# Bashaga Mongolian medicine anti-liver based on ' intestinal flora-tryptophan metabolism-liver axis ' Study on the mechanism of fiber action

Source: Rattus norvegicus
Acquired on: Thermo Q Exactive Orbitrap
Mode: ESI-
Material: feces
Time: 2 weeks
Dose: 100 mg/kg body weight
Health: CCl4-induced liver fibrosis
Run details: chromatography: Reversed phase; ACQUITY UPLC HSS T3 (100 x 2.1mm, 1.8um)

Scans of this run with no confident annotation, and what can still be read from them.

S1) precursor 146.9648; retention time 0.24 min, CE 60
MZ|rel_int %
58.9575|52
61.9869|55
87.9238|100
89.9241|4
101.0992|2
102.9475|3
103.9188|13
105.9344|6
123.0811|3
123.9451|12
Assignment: Reads as inorganic or metal-containing ion. (p = 0.80) The spectrum may be mixed.

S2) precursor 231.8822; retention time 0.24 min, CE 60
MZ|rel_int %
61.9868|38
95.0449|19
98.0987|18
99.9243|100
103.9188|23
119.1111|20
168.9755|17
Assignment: Reads as inorganic or metal-containing ion. A better scan would help confirm this. (p = 0.78)

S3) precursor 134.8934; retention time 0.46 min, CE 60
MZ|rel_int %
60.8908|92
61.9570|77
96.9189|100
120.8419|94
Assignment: Reads as inorganic or metal-containing ion. (p = 0.65)

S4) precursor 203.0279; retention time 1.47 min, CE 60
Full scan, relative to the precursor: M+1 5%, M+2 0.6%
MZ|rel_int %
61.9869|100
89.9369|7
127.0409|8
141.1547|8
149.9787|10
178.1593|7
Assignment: Reads as inorganic or metal-containing ion. (p = 0.65)

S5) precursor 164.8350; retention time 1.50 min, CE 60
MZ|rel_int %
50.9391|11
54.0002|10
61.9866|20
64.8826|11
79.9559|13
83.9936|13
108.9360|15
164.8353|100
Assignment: Reads as inorganic or metal-containing ion. (p = 0.65)

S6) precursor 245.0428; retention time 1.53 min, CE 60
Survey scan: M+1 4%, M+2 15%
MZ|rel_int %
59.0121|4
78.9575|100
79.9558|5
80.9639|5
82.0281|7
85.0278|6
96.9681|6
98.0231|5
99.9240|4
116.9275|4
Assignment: Reads as inorganic or metal-containing ion. (p = 0.80)

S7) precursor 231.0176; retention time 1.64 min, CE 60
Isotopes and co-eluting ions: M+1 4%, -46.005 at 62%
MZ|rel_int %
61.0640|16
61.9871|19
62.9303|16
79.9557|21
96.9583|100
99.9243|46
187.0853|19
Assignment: Reads as inorganic or metal-containing ion. (p = 0.80)

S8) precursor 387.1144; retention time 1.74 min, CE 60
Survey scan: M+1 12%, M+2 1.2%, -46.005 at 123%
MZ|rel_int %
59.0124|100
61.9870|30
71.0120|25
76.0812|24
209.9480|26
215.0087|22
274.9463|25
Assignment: Ion formula probably C13H23O13-. Much of the strong signal is not assigned to this ion.

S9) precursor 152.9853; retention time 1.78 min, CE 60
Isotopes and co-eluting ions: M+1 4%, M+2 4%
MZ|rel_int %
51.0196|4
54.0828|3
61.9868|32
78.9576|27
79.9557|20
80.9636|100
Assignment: Reads as inorganic or metal-containing ion. (p = 0.80)

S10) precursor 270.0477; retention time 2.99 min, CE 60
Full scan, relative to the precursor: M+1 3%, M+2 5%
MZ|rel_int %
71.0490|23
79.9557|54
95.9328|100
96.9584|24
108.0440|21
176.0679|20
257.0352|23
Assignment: Reads as inorganic or metal-containing ion. (p = 0.80)

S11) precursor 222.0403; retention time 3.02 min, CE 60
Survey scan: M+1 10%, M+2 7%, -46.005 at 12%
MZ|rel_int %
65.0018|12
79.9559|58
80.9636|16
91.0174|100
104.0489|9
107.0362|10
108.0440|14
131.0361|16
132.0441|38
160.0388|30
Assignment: Ion formula probably C10H8NO5-. Another ion of the same compound would help confirm this.

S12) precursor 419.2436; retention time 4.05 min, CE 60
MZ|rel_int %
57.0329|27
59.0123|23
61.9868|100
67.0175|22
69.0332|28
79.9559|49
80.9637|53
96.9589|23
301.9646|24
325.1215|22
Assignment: Ion formula probably C24H35O6-. A better scan would help confirm this. Much of the strong signal is not assigned to this ion. The spectrum may be mixed.

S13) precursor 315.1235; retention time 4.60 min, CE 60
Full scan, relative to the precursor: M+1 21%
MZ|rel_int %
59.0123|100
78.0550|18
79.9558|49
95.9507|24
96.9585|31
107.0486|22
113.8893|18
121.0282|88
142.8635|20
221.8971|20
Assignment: Composition C18H19O5-; not identified further. Another ion of the same compound would help confirm this. Much of the strong signal is not assigned to this ion.

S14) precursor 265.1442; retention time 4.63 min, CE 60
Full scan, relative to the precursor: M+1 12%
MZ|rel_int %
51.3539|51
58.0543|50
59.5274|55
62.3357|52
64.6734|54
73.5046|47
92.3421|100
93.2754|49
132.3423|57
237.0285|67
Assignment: Ion formula probably C15H21O4-. A better scan would help confirm this. Much of the strong signal is not assigned to this ion.

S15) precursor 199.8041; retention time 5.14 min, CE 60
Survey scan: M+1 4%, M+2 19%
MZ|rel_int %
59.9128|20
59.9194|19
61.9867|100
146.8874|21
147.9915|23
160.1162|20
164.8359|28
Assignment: Reads as inorganic or metal-containing ion. (p = 0.65)

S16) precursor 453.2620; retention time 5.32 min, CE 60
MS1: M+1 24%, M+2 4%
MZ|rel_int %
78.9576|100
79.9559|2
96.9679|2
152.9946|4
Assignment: Ion formula probably C21H42O8P-. A better scan would help confirm this. Much of the strong signal is not assigned to this ion.

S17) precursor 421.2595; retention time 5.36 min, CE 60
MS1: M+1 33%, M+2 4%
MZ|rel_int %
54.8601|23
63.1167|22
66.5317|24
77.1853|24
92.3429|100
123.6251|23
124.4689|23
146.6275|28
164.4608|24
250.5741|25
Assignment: Ion formula probably C24H37O6-. A better scan would help confirm this. Much of the strong signal is not assigned to this ion.

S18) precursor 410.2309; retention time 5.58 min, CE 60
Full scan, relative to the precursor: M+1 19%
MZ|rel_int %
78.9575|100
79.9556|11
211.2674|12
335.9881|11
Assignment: Ion formula probably C18H37NO7P-. Much of the strong signal is not assigned to this ion.

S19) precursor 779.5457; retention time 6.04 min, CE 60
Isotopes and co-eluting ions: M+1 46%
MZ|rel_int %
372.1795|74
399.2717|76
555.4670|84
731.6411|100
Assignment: Ion formula probably C48H75O8-. A better scan would help confirm this. (p = 0.69).
Fragment ions: 372.1795 = C18H28O8-• | 399.2717 = C29H35O- | 555.4670 = C33H63O6-

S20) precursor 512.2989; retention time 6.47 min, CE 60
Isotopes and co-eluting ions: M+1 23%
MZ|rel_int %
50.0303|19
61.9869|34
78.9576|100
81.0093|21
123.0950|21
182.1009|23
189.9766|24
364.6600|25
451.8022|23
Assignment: Ion formula probably C23H47NO9P-.

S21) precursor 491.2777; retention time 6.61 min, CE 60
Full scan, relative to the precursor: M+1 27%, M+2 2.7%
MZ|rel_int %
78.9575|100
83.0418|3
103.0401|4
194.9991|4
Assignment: Ion formula probably C24H44O8P-. Much of the strong signal is not assigned to this ion.

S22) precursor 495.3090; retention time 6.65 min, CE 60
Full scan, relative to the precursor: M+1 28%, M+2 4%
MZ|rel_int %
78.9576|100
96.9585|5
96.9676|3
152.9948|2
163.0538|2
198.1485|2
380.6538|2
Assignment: Ion formula probably C29H44NaO5-. Another ion of the same compound would help confirm this. Much of the strong signal is not assigned to this ion.

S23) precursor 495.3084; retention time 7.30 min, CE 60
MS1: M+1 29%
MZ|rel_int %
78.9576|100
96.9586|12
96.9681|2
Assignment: Ion formula probably C29H44NaO5-. Another ion of the same compound would help confirm this. Much of the strong signal is not assigned to this ion.

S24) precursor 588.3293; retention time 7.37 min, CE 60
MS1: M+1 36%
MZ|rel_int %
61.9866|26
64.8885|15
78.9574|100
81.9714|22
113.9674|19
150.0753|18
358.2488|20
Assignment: Ion formula probably C27H52NNaO9P-. Another ion of the same compound would help confirm this. Much of the strong signal is not assigned to this ion.

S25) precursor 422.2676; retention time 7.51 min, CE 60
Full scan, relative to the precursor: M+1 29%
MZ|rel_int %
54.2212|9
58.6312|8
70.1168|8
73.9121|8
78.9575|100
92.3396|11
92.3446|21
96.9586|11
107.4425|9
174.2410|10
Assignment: Ion formula probably C20H41NO6P-. Much of the strong signal is not assigned to this ion.

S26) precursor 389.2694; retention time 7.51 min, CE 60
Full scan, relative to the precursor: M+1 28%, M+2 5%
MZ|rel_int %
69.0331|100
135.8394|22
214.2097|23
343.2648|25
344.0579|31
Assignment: Composition C24H37O4-; not identified further.

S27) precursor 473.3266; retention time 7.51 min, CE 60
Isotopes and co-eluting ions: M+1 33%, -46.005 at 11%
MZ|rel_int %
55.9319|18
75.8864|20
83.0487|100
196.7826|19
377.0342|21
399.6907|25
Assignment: Ion formula probably C29H45O5-. Much of the strong signal is not assigned to this ion.

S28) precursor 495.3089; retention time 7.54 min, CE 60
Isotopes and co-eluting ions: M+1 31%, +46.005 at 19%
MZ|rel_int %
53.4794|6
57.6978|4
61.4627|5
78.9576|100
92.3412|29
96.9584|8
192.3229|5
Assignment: Ion formula probably C29H44NaO5-. Another ion of the same compound would help confirm this. Much of the strong signal is not assigned to this ion.

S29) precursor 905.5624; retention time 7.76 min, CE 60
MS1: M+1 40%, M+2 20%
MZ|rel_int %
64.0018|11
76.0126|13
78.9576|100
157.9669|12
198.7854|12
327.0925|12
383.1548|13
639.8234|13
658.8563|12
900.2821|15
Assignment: Ion formula probably C42H87N2O14P2-. Another ion of the same compound would help confirm this.

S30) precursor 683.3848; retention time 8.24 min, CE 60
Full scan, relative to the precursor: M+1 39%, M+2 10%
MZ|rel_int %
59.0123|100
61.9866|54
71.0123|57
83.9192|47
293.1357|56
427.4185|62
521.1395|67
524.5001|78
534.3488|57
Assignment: Ion formula probably C32H59O15-. Much of the strong signal is not assigned to this ion.

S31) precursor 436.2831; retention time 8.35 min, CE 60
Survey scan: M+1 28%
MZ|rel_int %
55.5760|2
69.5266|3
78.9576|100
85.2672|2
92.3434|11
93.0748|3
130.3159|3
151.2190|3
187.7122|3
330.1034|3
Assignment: Ion formula probably C21H43NO6P-.

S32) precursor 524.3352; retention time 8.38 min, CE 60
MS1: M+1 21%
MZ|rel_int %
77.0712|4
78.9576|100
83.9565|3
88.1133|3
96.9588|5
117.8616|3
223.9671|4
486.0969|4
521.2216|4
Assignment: Ion formula probably C25H51NO8P-.

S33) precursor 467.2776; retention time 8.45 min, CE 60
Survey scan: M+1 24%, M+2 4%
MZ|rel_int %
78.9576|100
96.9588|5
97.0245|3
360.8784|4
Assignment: Ion formula probably C22H44O8P-.

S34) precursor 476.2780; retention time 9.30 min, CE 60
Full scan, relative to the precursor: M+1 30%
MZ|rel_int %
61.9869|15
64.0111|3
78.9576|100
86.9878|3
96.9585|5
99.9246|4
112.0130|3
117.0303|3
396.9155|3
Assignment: Ion formula probably C23H43NO7P-. A better scan would help confirm this.
